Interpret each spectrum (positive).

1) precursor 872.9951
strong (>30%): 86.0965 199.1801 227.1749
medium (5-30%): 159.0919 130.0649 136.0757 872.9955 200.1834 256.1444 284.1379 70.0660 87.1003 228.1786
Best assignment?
Small ions: 159.0919 C10H11N2+, 130.0649 C9H8N+, 86.0965 C5H12N+, 70.0660 C4H8N+. No formula scored well. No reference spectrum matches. Retention time: 9.9 min.

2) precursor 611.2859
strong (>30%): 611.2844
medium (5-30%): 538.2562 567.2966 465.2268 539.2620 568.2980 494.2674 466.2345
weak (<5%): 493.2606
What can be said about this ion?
Neutral losses: CO2 to 567.2966, C6H10O4 to 465.2268. No formula scored well. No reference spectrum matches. Retention time: 13.0 min.

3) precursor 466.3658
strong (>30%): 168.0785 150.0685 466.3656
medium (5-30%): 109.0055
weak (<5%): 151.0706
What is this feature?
Ion formula probably C24H53NO5P+. Retention time: 13.1 min.
Assigned peaks: 109.0055: C2H6O3P+; 168.0785: C5H15NO3P+; 466.3656: precursor

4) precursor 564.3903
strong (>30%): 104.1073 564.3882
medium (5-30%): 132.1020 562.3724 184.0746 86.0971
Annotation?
Small ions: 104.1073 C5H14NO+, 86.0971 C5H12N+. No formula scored well. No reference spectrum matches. Retention time: 13.5 min.

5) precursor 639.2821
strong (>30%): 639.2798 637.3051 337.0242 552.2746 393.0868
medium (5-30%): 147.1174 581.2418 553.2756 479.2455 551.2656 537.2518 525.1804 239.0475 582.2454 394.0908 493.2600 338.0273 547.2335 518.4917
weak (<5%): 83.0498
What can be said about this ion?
Small ions: 147.1174 C11H15+, 83.0498 C5H7O+. No formula scored well. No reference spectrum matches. Retention time: 16.5 min.

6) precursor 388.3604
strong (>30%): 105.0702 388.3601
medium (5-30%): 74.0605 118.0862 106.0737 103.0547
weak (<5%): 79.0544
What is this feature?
C26H46NO+; most likely C26H45NO as [M+H]+. No structure assigned. Retention time: 17.1 min.
Structure candidates for C26H45NO [M+H]+, most likely first: N-(1-phenylethyl)octadecanamide, CCCCCCCCCCCCCCCCCC(=O)NC(C)c1ccccc1 (0.17); other (0.83)
Assigned peaks: 74.0605: C3H8NO+; 79.0544: C6H7+; 103.0547: C8H7+; 105.0702: C8H9+; 388.3601: precursor

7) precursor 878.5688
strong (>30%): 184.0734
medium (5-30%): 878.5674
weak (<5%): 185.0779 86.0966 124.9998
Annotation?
Probably PC 44:12, C52H80NO8P, as [M+H]+. Retention time: 21.5 min.
Assigned peaks: 184.0734: C5H15NO4P+; 878.5674: precursor

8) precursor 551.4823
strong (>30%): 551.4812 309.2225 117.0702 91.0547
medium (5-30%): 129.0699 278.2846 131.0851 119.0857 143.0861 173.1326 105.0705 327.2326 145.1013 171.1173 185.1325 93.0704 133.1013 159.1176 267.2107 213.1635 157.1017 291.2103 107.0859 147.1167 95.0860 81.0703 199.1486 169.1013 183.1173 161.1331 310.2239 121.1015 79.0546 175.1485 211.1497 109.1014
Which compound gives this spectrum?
Tentative formulas, best first: C38H63O2+, score 0.90. Assuming C38H63O2+: main product ions: 327.2326 C22H31O2+, 309.2225 C22H29O+, 291.2103 C22H27+, 267.2107 C20H27+, 213.1635 C16H21+, 211.1497 C16H19+, 199.1486 C15H19+, 185.1325 C14H17+, 183.1173 C14H15+, 175.1485 C13H19+, 173.1326 C13H17+, 171.1173 C13H15+, 169.1013 C13H13+, 161.1331 C12H17+, 159.1176 C12H15+, 157.1017 C12H13+, 147.1167 C11H15+, 145.1013 C11H13+, 143.0861 C11H11+, 133.1013 C10H13+, 131.0851 C10H11+, 129.0699 C10H9+, 121.1015 C9H13+, 119.0857 C9H11+, 117.0702 C9H9+, 109.1014 C8H13+, 107.0859 C8H11+, 105.0705 C8H9+, 95.0860 C7H11+, 93.0704 C7H9+, 91.0547 C7H7+, 81.0703 C6H9+, 79.0546 C6H7+. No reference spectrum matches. Retention time: 22.9 min.

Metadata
Source: Orbicella faveolata
MS platform: impact II
Preparation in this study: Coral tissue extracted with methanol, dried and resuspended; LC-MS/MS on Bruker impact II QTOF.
Treatment: amoxicillin
Time: Winter
Material: coral tissue extract
Health: healthy (SCTLD absent)
Setting: Sand
Study: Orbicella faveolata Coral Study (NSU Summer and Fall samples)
